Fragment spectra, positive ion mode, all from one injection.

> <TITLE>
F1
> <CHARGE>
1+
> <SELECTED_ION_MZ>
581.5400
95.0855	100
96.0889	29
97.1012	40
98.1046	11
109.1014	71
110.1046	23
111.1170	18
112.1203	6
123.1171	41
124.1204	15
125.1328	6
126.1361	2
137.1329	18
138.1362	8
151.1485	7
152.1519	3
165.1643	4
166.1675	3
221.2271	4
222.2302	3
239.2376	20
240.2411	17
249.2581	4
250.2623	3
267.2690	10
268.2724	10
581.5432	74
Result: Low-mass fragments fit 151.1485 C11H19+, 137.1329 C10H17+, 125.1328 C9H17+, 123.1171 C9H15+, 111.1170 C8H15+, 109.1014 C8H13+, 97.1012 C7H13+, 95.0855 C7H11+. No formula scored well. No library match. Elutes at 1445 s.

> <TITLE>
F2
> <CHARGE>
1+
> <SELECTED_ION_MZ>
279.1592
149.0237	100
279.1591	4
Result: Ion C16H23O4+, likely [M+H]+ of C16H22O4; structure open. (p = 0.80). Elutes at 1449 s.
Ranked candidates for C16H22O4 [M+H]+: 30% Diisobutyl phthalate, CC(C)COC(=O)c1ccccc1C(=O)OCC(C)C | 7% Octyl hydrogen phthalate, CCCCCCCCOC(=O)c1ccccc1C(=O)O | 6% Dibutyl phthalate, CCCCOC(=O)c1ccccc1C(=O)OCCCC | 57% other
Peak formulas, by exact mass: 149.0237: C8H5O3+ | 279.1591: C16H23O4+ (precursor)

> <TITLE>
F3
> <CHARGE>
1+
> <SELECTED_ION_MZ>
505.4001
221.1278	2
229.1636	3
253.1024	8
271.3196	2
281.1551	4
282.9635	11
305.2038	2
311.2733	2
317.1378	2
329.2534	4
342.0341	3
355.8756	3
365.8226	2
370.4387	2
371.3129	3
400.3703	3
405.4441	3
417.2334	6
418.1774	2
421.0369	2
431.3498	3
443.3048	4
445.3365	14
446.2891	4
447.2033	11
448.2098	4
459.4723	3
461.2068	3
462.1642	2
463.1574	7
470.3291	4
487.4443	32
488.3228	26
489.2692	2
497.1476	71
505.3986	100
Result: Tentative composition C30H53N2O4+. A better scan would help confirm this. Much of the strong signal is not assigned to this ion. Elutes at 1466 s.

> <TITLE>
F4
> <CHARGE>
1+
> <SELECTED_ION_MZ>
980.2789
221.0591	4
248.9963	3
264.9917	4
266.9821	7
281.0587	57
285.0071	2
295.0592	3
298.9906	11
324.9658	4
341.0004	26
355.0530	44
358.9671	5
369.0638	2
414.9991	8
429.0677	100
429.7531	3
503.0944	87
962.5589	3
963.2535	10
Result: Likely siloxane background ion. A better scan would help confirm this. (p = 0.93). Elutes at 1471 s.

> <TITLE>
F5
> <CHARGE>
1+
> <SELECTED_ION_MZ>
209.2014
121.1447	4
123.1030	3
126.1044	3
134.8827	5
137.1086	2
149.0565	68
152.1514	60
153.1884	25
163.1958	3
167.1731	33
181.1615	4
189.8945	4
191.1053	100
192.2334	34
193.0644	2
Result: Composition C13H25N2+; not identified further. A better scan would help confirm this. Elutes at 1476 s.

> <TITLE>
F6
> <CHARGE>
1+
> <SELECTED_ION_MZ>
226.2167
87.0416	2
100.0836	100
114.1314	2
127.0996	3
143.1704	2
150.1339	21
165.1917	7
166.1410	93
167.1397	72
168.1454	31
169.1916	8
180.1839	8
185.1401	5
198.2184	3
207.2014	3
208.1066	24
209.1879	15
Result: Tentative composition C14H28NO+. A better scan would help confirm this. Much of the strong signal is not assigned to this ion. Elutes at 1478 s.

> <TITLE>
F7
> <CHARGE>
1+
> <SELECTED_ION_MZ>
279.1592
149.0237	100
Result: Ion C16H23O4+, likely [M+H]+ of C16H22O4; structure open. Class: Benzene and substituted derivatives. (p = 0.79). Elutes at 1488 s.
Ranked candidates for C16H22O4 [M+H]+: 30% Dibutyl phthalate, CCCCOC(=O)c1ccccc1C(=O)OCCCC | 6% Diisobutyl phthalate, CC(C)COC(=O)c1ccccc1C(=O)OCC(C)C | 6% Octyl hydrogen phthalate, CCCCCCCCOC(=O)c1ccccc1C(=O)O | 58% other
Peak formulas, by exact mass: 149.0237: C8H5O3+

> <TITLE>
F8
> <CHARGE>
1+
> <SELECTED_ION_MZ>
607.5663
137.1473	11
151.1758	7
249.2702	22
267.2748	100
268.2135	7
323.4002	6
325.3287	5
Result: Composition C39H75O4+; not identified further. A better scan would help confirm this. Elutes at 1492 s.

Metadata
Source: Homo sapiens
Instrument: LTQ Velos ETD
Run details: method: LC-MS/MS lipidomics, positive mode; material: cerebrospinal fluid; clinical group: reference population, no known metabolic disease
Study: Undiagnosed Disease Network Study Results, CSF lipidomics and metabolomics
